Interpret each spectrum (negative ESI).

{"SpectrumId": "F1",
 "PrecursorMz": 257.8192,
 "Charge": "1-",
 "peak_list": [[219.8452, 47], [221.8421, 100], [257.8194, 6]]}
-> Reads as inorganic or metal-containing ion. A better scan would help confirm this. Observed at 0.8 min. Collision energy 30.

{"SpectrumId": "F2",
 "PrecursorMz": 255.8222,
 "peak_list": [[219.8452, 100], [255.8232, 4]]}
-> Reads as inorganic or metal-containing ion. A better scan would help confirm this. Observed at 0.8 min. Collision energy 30.

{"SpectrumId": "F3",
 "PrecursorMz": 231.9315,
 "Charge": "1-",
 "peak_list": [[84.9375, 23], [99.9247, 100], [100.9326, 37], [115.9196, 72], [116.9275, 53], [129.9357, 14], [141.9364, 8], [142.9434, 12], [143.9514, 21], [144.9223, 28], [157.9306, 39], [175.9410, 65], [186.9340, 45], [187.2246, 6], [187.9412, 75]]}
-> Reads as inorganic or metal-containing ion. Observed at 0.8 min. Collision energy 30.

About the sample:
Source: Arabidopsis thaliana
Mass spectrometer: Thermo Q Exactive HF hybrid Orbitrap
Preparation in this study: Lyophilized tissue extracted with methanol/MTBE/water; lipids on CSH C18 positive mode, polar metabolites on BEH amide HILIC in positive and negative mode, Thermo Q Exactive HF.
Material: plant tissue
Method: HILIC amide, negative mode
Project: Arabidopsis Nit1 knockout metabolomics
